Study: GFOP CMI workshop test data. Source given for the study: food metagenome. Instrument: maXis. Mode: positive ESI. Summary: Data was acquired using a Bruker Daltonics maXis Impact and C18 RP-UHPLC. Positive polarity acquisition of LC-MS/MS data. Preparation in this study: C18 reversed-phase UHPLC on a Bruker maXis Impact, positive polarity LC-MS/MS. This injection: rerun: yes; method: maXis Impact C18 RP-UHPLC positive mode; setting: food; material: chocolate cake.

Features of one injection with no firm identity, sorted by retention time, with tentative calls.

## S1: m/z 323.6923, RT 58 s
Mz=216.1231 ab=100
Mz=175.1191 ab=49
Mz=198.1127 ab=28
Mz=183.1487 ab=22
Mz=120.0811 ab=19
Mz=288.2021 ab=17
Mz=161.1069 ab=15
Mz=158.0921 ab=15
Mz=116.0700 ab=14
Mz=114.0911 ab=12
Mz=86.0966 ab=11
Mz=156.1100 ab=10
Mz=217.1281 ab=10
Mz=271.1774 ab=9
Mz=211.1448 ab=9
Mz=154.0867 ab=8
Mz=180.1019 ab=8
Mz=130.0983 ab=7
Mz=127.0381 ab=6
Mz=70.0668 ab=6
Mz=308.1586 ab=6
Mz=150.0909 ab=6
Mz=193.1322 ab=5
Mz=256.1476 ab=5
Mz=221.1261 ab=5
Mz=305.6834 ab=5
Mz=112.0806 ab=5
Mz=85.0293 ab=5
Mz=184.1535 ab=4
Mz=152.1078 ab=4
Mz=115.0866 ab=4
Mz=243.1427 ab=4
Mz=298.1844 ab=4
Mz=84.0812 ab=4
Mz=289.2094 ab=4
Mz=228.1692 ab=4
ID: Small ions: 120.0811 C8H10N+, 86.0966 C5H12N+. Possible markers: 120.0811 (phenylalanine immonium).

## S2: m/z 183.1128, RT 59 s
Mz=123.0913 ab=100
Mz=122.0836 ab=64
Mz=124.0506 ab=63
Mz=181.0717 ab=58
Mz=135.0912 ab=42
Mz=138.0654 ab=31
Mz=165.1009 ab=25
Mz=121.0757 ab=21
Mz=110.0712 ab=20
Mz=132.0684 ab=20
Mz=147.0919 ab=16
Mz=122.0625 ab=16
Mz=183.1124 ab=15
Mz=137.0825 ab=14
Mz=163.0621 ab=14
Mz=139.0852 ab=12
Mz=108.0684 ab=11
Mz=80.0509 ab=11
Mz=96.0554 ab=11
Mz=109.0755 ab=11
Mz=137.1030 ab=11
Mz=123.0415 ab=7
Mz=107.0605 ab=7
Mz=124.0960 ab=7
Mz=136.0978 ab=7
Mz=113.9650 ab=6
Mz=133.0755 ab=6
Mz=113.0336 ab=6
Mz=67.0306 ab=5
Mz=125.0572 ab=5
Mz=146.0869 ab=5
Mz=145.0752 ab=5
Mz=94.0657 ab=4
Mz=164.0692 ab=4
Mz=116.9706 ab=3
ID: Ion formula probably C9H15N2O2+. The call may need more than this one scan. Confidence 0.79.
Candidates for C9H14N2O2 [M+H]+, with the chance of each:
  Cc1cnc(C)c(CC(O)CO)n1 (in silico) (0.04)
  Cc1cnc(CC(O)CO)c(C)n1 (in silico) (0.03)
  3-(5,6-dimethylpyrazin-2-yl)propane-1,2-diol, Cc1ncc(CC(O)CO)nc1C (in silico) (0.03)
  something else (0.90)
Annotated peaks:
  m/z 183.1124 C9H15N2O2+ precursor
  m/z 147.0919 C9H11N2+
  m/z 135.0912 C8H11N2+
  m/z 133.0755 C8H9N2+
  m/z 132.0684 C8H8N2+•
  m/z 123.0913 C7H11N2+
  m/z 122.0836 C7H10N2+•
  m/z 121.0757 C7H9N2+
  m/z 109.0755 C6H9N2+
  m/z 108.0684 C6H8N2+•
  m/z 107.0605 C6H7N2+

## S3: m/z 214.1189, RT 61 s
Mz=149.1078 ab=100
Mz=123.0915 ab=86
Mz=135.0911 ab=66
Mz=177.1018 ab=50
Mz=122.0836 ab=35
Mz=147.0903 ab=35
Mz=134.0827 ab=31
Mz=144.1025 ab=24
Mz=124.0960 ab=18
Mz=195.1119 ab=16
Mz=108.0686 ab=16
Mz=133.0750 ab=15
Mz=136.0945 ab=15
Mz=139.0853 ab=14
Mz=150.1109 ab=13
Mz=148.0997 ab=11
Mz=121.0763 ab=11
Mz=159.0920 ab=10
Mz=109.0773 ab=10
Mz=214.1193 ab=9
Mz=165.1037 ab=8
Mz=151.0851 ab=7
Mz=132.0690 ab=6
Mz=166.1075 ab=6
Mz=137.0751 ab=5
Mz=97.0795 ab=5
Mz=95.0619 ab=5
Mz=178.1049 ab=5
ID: Ion formula probably C9H16N3O3+.

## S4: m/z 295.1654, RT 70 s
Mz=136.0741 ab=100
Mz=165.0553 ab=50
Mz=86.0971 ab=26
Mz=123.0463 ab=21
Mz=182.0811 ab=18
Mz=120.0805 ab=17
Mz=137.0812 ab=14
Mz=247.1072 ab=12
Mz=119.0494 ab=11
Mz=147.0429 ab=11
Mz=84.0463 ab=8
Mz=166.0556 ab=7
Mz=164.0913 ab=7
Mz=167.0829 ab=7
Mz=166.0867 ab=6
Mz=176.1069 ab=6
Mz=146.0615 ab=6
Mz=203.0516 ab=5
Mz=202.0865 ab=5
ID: Likely H-Leu-Tyr-OH, CC(C)CC(N)C(=O)NC(Cc1ccc(O)cc1)C(=O)O or a close isomer (C15H22N2O4, [M+H]+). Likely class: Carboxylic acids and derivatives. Confidence 0.88.
Candidates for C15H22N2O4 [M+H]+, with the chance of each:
  H-Leu-Tyr-OH, CC(C)CC(N)C(=O)NC(Cc1ccc(O)cc1)C(=O)O (0.28)
  Ile-Tyr, CCC(C)C(N)C(=O)NC(Cc1ccc(O)cc1)C(=O)O (0.09)
  something else (0.63)
Annotated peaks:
  m/z 247.1072 C13H15N2O3+
  m/z 202.0865 C12H12NO2+
  m/z 182.0811 C9H12NO3+
  m/z 176.1069 C11H14NO+
  m/z 166.0867 C9H12NO2+
  m/z 165.0553 C9H9O3+
  m/z 164.0913 C6H14NO4+
  m/z 137.0812 C5H13O4+
  m/z 120.0805 C8H10N+
  m/z 119.0494 C8H7O+
  m/z 86.0971 C5H12N+

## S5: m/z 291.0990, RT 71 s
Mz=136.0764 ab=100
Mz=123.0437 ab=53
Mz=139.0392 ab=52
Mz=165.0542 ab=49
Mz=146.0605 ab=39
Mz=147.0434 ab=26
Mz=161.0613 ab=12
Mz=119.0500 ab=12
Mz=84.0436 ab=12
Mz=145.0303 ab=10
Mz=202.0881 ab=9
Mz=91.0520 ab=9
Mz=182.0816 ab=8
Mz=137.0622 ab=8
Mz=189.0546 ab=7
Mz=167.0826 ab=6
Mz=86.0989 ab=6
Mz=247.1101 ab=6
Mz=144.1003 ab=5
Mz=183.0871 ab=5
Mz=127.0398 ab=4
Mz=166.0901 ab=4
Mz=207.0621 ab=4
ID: Small ions: 139.0392 C7H7O3+, 136.0764 C8H10NO+. Possible markers: 136.0764 (tyrosine immonium).

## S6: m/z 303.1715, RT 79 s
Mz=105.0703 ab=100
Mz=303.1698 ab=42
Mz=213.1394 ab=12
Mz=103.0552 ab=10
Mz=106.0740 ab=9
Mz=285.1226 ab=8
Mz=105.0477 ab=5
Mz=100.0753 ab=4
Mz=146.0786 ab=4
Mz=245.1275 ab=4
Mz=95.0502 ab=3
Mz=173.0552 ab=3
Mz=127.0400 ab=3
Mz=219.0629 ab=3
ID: Ranked ion formulas (unconfirmed): C17H23N2O3+ 0.22. Small ions: 105.0703 C8H9+.

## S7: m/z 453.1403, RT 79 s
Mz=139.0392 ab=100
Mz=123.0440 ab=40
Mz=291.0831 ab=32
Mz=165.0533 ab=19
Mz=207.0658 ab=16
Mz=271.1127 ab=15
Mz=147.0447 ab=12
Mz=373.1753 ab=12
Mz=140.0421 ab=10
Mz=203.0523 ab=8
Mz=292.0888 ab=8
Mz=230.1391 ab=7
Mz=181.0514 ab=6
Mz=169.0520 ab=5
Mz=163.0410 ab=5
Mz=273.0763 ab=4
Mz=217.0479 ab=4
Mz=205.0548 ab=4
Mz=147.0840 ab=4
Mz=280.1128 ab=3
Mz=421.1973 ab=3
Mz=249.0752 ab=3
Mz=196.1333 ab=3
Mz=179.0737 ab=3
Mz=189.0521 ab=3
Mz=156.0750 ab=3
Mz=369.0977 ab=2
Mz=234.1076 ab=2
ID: Ion formula probably C21H25O11+. This ion alone may not settle the call. Confidence 0.54.
Annotated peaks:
  m/z 273.0763 C15H13O5+
  m/z 271.1127 C20H15O+
  m/z 207.0658 C11H11O4+
  m/z 147.0447 C9H7O2+
  m/z 139.0392 C7H7O3+
  m/z 123.0440 C7H7O2+

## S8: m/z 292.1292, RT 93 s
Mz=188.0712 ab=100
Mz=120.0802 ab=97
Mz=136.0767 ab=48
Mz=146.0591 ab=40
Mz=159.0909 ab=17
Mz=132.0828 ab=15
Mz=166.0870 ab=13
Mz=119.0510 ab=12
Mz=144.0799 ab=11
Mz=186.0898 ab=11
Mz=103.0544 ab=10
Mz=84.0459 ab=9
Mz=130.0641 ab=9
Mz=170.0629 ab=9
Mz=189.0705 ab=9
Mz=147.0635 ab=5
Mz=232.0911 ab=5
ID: Small ions: 166.0870 C9H12NO2+, 120.0802 C8H10N+, 103.0544 C8H7+. Possible markers: 120.0802 (phenylalanine immonium).
